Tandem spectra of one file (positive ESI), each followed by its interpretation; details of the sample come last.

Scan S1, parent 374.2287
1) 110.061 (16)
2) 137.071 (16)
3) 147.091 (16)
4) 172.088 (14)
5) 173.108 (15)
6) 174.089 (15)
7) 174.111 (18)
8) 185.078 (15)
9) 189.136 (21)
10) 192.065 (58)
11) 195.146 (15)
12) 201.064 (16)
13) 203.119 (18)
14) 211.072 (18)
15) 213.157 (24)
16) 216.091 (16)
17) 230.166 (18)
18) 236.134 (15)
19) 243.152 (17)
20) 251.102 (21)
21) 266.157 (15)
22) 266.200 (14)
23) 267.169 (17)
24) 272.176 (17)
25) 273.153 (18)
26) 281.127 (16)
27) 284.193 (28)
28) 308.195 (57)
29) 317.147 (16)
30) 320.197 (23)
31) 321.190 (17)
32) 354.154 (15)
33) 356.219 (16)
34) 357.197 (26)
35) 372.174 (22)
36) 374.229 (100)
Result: Losses from the precursor: H2O to 356.219, 3 H2O to 320.197. Small ions: 110.061 C6H8NO+. No confident formula. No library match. Eluted at 81 s.

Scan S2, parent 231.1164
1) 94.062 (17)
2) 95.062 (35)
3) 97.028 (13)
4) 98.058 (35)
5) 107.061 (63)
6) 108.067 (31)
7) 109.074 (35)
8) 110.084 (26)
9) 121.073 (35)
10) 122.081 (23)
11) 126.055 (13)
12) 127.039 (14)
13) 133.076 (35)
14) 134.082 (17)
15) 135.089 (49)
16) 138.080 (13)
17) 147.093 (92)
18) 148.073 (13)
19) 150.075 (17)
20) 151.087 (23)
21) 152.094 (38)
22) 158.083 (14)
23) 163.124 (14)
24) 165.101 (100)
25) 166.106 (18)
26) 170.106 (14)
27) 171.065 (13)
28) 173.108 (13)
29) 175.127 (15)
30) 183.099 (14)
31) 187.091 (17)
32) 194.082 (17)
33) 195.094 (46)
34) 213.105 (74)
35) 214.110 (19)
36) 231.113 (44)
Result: Losses from the precursor: H2O to 213.105. Tentative formulas, best first: C10H19N2O2S+ (score 0.48, explains 53%). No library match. Eluted at 88 s.

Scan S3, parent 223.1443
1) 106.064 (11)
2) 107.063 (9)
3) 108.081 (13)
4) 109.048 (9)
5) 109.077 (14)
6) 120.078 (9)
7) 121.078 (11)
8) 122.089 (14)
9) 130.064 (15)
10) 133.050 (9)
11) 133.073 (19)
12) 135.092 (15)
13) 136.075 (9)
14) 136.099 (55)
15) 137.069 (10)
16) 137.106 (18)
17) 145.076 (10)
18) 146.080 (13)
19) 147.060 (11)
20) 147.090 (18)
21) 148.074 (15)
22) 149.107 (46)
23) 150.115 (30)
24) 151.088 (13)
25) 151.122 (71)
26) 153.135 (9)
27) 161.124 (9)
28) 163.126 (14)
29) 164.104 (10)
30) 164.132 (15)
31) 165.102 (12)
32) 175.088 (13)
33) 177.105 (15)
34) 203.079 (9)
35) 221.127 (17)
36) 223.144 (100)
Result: Tentative composition C12H19N2O2+. Eluted at 89 s.

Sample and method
Source: Solanum tuberosum
MS platform: maXis Impact
This injection: treatment: Chips; flesh color: Red; strain: Mountain Rose; material: potato tuber; method: C18 reversed-phase, positive polarity, maXis Impact
Study: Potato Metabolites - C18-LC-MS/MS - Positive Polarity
Tags: Potato metabolites
